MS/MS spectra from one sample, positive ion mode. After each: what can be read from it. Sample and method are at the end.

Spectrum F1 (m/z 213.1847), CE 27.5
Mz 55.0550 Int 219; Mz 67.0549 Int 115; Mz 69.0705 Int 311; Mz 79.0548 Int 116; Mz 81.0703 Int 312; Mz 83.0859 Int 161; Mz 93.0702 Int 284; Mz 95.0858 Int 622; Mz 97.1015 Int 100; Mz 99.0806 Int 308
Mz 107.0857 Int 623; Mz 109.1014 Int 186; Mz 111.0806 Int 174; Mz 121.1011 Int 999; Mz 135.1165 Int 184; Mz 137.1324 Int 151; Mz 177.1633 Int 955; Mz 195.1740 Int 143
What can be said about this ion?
Likely formula C13H24O2 ([M+H]+, ion C13H25O2+). Confidence 0.90.
Assigned peaks: 55.0550 C4H7+ | 67.0549 C5H7+ | 69.0705 C5H9+ | 79.0548 C6H7+ | 81.0703 C6H9+ | 83.0859 C6H11+ | 93.0702 C7H9+ | 95.0858 C7H11+ | 97.1015 C7H13+ | 99.0806 C6H11O+ | 107.0857 C8H11+ | 109.1014 C8H13+ | 111.0806 C7H11O+ | 135.1165 C10H15+ | 137.1324 C10H17+ | 177.1633 C13H21+ | 195.1740 C13H23O+

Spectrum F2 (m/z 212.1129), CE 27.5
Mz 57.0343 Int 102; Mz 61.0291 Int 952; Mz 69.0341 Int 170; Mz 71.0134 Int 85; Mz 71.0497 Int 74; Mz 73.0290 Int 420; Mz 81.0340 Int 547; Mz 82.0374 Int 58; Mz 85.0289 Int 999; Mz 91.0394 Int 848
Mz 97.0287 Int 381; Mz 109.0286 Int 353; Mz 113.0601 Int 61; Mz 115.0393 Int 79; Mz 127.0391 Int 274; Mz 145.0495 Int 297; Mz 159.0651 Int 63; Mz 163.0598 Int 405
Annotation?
[M+NH4]+ of C7H14O6; a weak lead is Methyl beta-galactoside, COC1OC(CO)C(O)C(O)C1O or something close to it. Confidence 0.67.
Assigned peaks: 57.0343 C3H5O+ | 61.0291 C2H5O2+ | 69.0341 C4H5O+ | 71.0134 C3H3O2+ | 71.0497 C4H7O+ | 73.0290 C3H5O2+ | 81.0340 C5H5O+ | 85.0289 C4H5O2+ | 91.0394 C3H7O3+ | 97.0287 C5H5O2+ | 109.0286 C6H5O2+ | 113.0601 C6H9O2+ | 115.0393 C5H7O3+ | 127.0391 C6H7O3+ | 145.0495 C6H9O4+ | 159.0651 C7H11O4+ | 163.0598 C6H11O5+
Structure candidates for C7H14O6 [M+NH4]+, most likely first: Methyl beta-galactoside, COC1OC(CO)C(O)C(O)C1O (67%) | something else (33%)

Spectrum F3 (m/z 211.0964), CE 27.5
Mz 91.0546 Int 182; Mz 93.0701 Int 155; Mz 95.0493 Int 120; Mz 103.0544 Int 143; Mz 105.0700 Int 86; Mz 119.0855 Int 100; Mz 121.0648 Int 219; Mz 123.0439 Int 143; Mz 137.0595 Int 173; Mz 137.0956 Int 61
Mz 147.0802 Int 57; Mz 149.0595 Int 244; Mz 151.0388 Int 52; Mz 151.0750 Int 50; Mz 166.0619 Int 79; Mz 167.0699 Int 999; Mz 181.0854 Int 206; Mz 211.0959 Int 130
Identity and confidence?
Best ion formula, uncertain: C11H15O4+. The call may need more than this one scan. Confidence 0.83.
Assigned peaks: 91.0546 C7H7+ | 93.0701 C7H9+ | 95.0493 C6H7O+ | 103.0544 C8H7+ | 105.0700 C8H9+ | 119.0855 C9H11+ | 121.0648 C8H9O+ | 123.0439 C7H7O2+ | 137.0595 C8H9O2+ | 137.0956 C9H13O+ | 147.0802 C10H11O+ | 149.0595 C9H9O2+ | 151.0388 C8H7O3+ | 151.0750 C9H11O2+ | 167.0699 C9H11O3+ | 181.0854 C10H13O3+ | 211.0959 precursor

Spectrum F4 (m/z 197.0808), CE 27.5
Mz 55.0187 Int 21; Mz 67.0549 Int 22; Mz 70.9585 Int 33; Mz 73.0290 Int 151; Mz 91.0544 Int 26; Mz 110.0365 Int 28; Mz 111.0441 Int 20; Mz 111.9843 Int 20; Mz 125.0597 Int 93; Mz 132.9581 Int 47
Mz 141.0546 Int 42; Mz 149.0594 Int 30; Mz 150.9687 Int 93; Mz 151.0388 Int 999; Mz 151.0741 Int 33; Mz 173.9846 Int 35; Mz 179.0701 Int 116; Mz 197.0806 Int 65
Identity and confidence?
[M+H]+ of C10H12O4; best candidate, uncertain: beta-Hydroxypropiovanillone, COc1cc(C(=O)CCO)ccc1O. Likely class: Organooxygen compounds. Confidence 0.62.
Assigned peaks: 73.0290 C3H5O2+ | 125.0597 C7H9O2+ | 141.0546 C7H9O3+ | 151.0388 C8H7O3+ | 179.0701 C10H11O3+ | 197.0806 precursor
Structure candidates for C10H12O4 [M+H]+, most likely first: beta-Hydroxypropiovanillone, COc1cc(C(=O)CCO)ccc1O (62%) | something else (38%)

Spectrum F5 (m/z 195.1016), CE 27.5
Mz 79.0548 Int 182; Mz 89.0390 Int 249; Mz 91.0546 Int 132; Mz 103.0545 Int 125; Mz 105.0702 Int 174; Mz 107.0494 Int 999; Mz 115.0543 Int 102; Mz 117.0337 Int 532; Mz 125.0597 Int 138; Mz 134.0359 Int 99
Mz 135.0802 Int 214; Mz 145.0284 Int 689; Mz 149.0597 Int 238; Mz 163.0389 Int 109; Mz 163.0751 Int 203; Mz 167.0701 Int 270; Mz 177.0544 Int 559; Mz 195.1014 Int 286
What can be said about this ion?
Likely formula C11H14O3 ([M+H]+, ion C11H15O3+). Confidence 0.90.
Assigned peaks: 79.0548 C6H7+ | 89.0390 C7H5+ | 91.0546 C7H7+ | 103.0545 C8H7+ | 105.0702 C8H9+ | 107.0494 C7H7O+ | 115.0543 C9H7+ | 117.0337 C8H5O+ | 125.0597 C7H9O2+ | 135.0802 C9H11O+ | 149.0597 C9H9O2+ | 163.0751 C10H11O2+ | 167.0701 C9H11O3+ | 195.1014 precursor
Structure candidates for C11H14O3 [M+H]+, most likely first: Methoxyeugenol, C=CCc1cc(OC)c(O)c(OC)c1 (46%) | something else (54%)

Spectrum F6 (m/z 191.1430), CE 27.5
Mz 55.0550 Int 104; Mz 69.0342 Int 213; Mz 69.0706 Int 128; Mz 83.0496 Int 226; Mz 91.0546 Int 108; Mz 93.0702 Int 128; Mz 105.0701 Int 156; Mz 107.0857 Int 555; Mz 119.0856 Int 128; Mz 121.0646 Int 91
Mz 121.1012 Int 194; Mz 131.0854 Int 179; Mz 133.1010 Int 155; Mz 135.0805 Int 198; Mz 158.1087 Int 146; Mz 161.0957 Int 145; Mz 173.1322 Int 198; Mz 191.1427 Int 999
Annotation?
Likely formula C13H18O ([M+H]+, ion C13H19O+). Confidence 0.81.
Assigned peaks: 55.0550 C4H7+ | 69.0342 C4H5O+ | 69.0706 C5H9+ | 83.0496 C5H7O+ | 91.0546 C7H7+ | 93.0702 C7H9+ | 105.0701 C8H9+ | 107.0857 C8H11+ | 119.0856 C9H11+ | 121.0646 C8H9O+ | 121.1012 C9H13+ | 131.0854 C10H11+ | 133.1010 C10H13+ | 135.0805 C9H11O+ | 158.1087 C12H14+• | 161.0957 C11H13O+ | 173.1322 C13H17+ | 191.1427 precursor
Structure candidates for C13H18O [M+H]+, most likely first: Damascenone, CC=CC(=O)C1=C(C)C=CCC1(C)C (42%) | 4-[(E)-but-2-enylidene]-3,5,5-trimethylcyclohex-2-en-1-one, CC=CC=C1C(C)=CC(=O)CC1(C)C (19%) | 1,5,9-trimethylbicyclo[4.3.1]deca-4,8-dien-3-one, CC1=CC(=O)CC2(C)CC1CC=C2C (6%) | 4,8,8a-trimethyl-1,4a,5,6-tetrahydronaphthalen-2-one, CC1=CC(=O)CC2(C)C(C)=CCCC12 (5%) | something else (28%)

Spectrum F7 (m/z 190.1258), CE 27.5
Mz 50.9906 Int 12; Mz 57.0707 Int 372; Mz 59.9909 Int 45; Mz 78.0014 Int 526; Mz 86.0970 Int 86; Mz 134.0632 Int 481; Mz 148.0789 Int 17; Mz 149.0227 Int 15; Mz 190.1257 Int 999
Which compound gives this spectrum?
Likely formula C9H19NOS ([M+H]+, ion C9H20NOS+). Confidence 0.87.
Assigned peaks: 57.0707 C4H9+ | 59.9909 CH2NS+ | 78.0014 CH4NOS+ | 86.0970 C5H12N+ | 134.0632 C5H12NOS+ | 190.1257 precursor

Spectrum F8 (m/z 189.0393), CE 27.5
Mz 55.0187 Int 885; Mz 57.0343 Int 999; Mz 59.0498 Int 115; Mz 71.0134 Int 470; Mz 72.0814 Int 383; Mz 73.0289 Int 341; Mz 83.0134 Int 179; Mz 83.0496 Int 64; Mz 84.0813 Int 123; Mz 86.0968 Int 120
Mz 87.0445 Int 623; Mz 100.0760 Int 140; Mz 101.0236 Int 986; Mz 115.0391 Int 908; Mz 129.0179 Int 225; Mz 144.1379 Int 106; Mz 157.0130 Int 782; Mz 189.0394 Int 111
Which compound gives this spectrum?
Neutral losses: CH4O to 157.0130, C2H4O2 to 129.0179, C2H2O3 to 115.0391. Small ions: 115.0391 C5H7O3+, 101.0236 C4H5O3+, 87.0445 C4H7O2+, 83.0496 C5H7O+, 83.0134 C4H3O2+, 73.0289 C3H5O2+.

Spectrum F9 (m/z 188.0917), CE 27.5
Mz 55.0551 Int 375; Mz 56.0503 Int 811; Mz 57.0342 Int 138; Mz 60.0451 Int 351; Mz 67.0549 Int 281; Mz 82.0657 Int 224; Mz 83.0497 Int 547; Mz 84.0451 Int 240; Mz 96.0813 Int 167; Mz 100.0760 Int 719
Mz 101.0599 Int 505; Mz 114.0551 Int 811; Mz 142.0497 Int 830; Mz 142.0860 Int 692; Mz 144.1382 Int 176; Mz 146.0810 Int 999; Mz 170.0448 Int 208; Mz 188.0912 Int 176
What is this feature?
Likely formula C8H13NO4 ([M+H]+, ion C8H14NO4+). Confidence 0.72.
Assigned peaks: 55.0551 C4H7+ | 56.0503 C3H6N+ | 57.0342 C3H5O+ | 60.0451 C2H6NO+ | 67.0549 C5H7+ | 82.0657 C5H8N+ | 83.0497 C5H7O+ | 84.0451 C4H6NO+ | 96.0813 C6H10N+ | 100.0760 C5H10NO+ | 101.0599 C5H9O2+ | 114.0551 C5H8NO2+ | 142.0497 C6H8NO3+ | 142.0860 C7H12NO2+ | 146.0810 C6H12NO3+ | 188.0912 precursor

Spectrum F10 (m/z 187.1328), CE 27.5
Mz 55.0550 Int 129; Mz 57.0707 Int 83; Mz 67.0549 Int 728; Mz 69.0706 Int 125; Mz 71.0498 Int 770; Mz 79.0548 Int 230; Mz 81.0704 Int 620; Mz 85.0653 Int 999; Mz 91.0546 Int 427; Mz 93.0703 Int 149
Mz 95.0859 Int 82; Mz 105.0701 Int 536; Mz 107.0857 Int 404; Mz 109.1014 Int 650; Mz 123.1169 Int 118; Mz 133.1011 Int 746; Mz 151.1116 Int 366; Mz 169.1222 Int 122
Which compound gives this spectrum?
Likely formula C10H18O3 ([M+H]+, ion C10H19O3+). Confidence 0.83.
Assigned peaks: 55.0550 C4H7+ | 57.0707 C4H9+ | 67.0549 C5H7+ | 69.0706 C5H9+ | 71.0498 C4H7O+ | 79.0548 C6H7+ | 81.0704 C6H9+ | 85.0653 C5H9O+ | 91.0546 C7H7+ | 93.0703 C7H9+ | 95.0859 C7H11+ | 105.0701 C8H9+ | 107.0857 C8H11+ | 109.1014 C8H13+ | 123.1169 C9H15+ | 133.1011 C10H13+ | 151.1116 C10H15O+ | 169.1222 C10H17O2+

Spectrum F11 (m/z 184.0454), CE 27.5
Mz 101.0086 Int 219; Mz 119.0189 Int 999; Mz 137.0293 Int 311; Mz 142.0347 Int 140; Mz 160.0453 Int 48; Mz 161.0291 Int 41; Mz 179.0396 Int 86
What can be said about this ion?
Probably not a sample metabolite as such: magnesium adduct ion, MgC6H10NO4+. Confidence 0.63.

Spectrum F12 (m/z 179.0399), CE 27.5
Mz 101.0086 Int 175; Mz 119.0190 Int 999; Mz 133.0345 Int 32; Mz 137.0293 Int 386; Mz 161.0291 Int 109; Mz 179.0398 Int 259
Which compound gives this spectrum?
Neutral losses: H2O to 161.0291, C2H2O to 137.0293, C2H4O2 to 119.0190.

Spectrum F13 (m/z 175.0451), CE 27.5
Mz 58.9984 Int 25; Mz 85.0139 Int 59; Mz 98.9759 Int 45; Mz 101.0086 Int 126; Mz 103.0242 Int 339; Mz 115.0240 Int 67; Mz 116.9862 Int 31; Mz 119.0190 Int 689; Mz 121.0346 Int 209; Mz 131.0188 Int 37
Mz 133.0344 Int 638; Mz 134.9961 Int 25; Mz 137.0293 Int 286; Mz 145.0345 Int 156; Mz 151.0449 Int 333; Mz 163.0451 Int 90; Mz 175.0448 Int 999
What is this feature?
Neutral losses: CH2O to 145.0345, C2H2O to 133.0344.

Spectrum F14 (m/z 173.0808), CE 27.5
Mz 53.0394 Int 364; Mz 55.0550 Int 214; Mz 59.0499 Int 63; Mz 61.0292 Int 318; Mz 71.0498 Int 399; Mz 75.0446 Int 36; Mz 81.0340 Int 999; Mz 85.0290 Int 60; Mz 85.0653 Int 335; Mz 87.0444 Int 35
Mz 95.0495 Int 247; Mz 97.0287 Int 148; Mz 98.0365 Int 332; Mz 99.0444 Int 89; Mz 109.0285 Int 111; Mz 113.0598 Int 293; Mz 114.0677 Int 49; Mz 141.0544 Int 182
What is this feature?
Likely formula C8H12O4 ([M+H]+, ion C8H13O4+). Confidence 0.82.
Assigned peaks: 53.0394 C4H5+ | 55.0550 C4H7+ | 59.0499 C3H7O+ | 61.0292 C2H5O2+ | 71.0498 C4H7O+ | 81.0340 C5H5O+ | 85.0290 C4H5O2+ | 85.0653 C5H9O+ | 95.0495 C6H7O+ | 97.0287 C5H5O2+ | 99.0444 C5H7O2+ | 109.0285 C6H5O2+ | 113.0598 C6H9O2+ | 141.0544 C7H9O3+
Structure candidates for C8H12O4 [M+H]+, most likely first: COC1C=CC(=O)C(C)(OC)O1 (in silico) (5%) | 4,6-dimethoxy-6-methyl-2H-pyran-5-one, COC1=CCOC(C)(OC)C1=O (4%) | 5-hydroxy-2,4-dimethoxy-5-methylcyclopent-2-en-1-one, COC1=CC(OC)C(C)(O)C1=O (3%) | something else (88%)

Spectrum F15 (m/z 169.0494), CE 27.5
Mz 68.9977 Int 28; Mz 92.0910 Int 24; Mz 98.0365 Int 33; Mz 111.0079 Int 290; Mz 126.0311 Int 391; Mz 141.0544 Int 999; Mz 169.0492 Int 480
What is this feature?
[M+H]+ of C8H8O4; best candidate, uncertain: 2,6-Dimethoxyquinone, COC1=CC(=O)C=C(OC)C1=O. Likely class: Organooxygen compounds. Confidence 0.58.
Assigned peaks: 111.0079 C5H3O3+ | 126.0311 C6H6O3+• | 141.0544 C7H9O3+ | 169.0492 precursor
Structure candidates for C8H8O4 [M+H]+, most likely first: 2,6-Dimethoxyquinone, COC1=CC(=O)C=C(OC)C1=O (58%) | 2,5-Dimethoxy-1,4-benzoquinone, COC1=CC(=O)C(OC)=CC1=O (14%) | 4,5-dimethoxycyclohexa-3,5-diene-1,2-dione, COC1=CC(=O)C(=O)C=C1OC (5%) | 3,5-dimethoxycyclohexa-3,5-diene-1,2-dione, COC1=CC(=O)C(=O)C(OC)=C1 (4%) | something else (19%)

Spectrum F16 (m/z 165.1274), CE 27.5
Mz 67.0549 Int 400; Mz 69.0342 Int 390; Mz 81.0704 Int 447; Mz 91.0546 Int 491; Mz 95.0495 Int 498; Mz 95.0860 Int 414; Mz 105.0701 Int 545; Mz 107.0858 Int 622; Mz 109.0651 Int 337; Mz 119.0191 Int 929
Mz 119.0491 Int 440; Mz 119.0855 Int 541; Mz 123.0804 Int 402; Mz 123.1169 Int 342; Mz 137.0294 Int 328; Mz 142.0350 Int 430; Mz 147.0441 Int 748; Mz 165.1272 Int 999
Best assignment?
The ion is C11H17O+. Confidence 1.00.
Assigned peaks: 67.0549 C5H7+ | 69.0342 C4H5O+ | 81.0704 C6H9+ | 91.0546 C7H7+ | 95.0495 C6H7O+ | 95.0860 C7H11+ | 105.0701 C8H9+ | 107.0858 C8H11+ | 109.0651 C7H9O+ | 119.0855 C9H11+ | 123.0804 C8H11O+ | 123.1169 C9H15+ | 165.1272 precursor
Structure candidates for C11H16O [M+H]+, most likely first: undeca-2,5,8-trienal, CCC=CCC=CCC=CC=O (17%) | something else (83%)

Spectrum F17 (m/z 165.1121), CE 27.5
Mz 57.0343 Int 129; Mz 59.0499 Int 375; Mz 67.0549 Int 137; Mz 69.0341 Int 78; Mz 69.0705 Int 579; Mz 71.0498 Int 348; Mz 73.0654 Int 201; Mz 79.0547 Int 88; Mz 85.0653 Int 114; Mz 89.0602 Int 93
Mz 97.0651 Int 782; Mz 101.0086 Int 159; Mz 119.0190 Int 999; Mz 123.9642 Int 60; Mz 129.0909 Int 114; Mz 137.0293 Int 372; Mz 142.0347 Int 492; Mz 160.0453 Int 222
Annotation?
Likely formula C7H16O4 ([M+H]+, ion C7H17O4+). Confidence 0.82.
Assigned peaks: 57.0343 C3H5O+ | 59.0499 C3H7O+ | 67.0549 C5H7+ | 69.0341 C4H5O+ | 69.0705 C5H9+ | 71.0498 C4H7O+ | 73.0654 C4H9O+ | 79.0547 C6H7+ | 85.0653 C5H9O+ | 89.0602 C4H9O2+ | 97.0651 C6H9O+ | 129.0909 C7H13O2+

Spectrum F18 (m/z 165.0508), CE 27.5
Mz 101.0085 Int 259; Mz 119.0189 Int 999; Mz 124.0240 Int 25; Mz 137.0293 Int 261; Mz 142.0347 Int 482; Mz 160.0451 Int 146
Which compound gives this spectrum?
Probably not a sample metabolite as such: magnesium adduct ion, MgC6H9N2O2+. Confidence 0.76.

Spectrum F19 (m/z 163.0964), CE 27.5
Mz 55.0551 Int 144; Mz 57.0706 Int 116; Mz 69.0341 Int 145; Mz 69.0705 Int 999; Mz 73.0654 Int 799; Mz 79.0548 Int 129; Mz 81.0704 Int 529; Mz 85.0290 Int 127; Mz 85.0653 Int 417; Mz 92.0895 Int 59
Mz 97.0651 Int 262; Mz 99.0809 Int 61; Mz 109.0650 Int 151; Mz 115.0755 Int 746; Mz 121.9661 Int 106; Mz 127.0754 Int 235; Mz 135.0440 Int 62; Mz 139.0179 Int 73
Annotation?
Likely formula C7H14O4 ([M+H]+, ion C7H15O4+). Confidence 0.89.
Assigned peaks: 55.0551 C4H7+ | 57.0706 C4H9+ | 69.0341 C4H5O+ | 69.0705 C5H9+ | 73.0654 C4H9O+ | 79.0548 C6H7+ | 81.0704 C6H9+ | 85.0290 C4H5O2+ | 85.0653 C5H9O+ | 97.0651 C6H9O+ | 99.0809 C6H11O+ | 109.0650 C7H9O+ | 115.0755 C6H11O2+ | 127.0754 C7H11O2+

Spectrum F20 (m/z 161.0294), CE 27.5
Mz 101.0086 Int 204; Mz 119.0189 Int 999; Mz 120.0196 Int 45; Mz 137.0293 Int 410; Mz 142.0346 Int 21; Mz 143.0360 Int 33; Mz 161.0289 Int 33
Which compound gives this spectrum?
Probably not a sample metabolite as such: magnesium adduct ion, MgC4H9O5+. Confidence 0.83.

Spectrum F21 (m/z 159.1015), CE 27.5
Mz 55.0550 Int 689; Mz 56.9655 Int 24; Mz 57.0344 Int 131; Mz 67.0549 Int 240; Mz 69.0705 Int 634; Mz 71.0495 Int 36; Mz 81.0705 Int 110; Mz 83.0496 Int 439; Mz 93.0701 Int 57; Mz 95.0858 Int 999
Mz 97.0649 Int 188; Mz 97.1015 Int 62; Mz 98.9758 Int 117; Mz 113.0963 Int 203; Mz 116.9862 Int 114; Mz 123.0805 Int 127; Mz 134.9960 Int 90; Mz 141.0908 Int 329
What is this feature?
Likely formula C8H14O3 ([M+H]+, ion C8H15O3+). Confidence 0.71.
Assigned peaks: 55.0550 C4H7+ | 57.0344 C3H5O+ | 67.0549 C5H7+ | 69.0705 C5H9+ | 81.0705 C6H9+ | 83.0496 C5H7O+ | 93.0701 C7H9+ | 95.0858 C7H11+ | 97.0649 C6H9O+ | 97.1015 C7H13+ | 113.0963 C7H13O+ | 123.0805 C8H11O+ | 141.0908 C8H13O2+

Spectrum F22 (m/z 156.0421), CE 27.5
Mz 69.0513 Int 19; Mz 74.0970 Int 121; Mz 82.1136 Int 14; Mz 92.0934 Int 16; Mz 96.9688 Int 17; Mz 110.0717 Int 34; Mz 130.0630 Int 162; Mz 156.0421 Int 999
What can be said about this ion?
Neutral losses: C3H9N to 96.9688.

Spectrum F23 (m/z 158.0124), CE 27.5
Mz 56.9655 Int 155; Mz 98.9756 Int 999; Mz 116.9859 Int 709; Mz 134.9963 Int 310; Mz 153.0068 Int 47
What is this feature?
Probably not a sample metabolite as such: calcium adduct ion, CaC4H8NO3+. Confidence 0.91.

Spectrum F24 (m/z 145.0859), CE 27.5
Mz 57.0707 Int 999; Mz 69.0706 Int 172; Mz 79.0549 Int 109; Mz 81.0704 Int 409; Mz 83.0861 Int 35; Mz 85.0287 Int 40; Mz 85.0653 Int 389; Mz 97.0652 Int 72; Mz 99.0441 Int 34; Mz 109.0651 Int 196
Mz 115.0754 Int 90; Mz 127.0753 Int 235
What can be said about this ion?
Likely formula C7H12O3 ([M+H]+, ion C7H13O3+). Confidence 0.89.
Assigned peaks: 57.0707 C4H9+ | 69.0706 C5H9+ | 79.0549 C6H7+ | 81.0704 C6H9+ | 85.0287 C4H5O2+ | 85.0653 C5H9O+ | 97.0652 C6H9O+ | 109.0651 C7H9O+ | 115.0754 C6H11O2+ | 127.0753 C7H11O2+

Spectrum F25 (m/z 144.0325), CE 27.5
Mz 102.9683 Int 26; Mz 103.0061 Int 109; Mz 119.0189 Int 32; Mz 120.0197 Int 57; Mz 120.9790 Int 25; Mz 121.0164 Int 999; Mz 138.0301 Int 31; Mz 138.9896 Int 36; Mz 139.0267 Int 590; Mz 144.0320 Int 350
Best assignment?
Probably not a sample metabolite as such: calcium adduct ion, CaC4H10NO2+. Confidence 0.57.

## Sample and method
Species named by the depositors: Crataegus pinnatifida
Acquired on: Q Exactive
Dataset: Reference metabolome of Crataegus pinnatifida, several tissues, redundant spectra removed
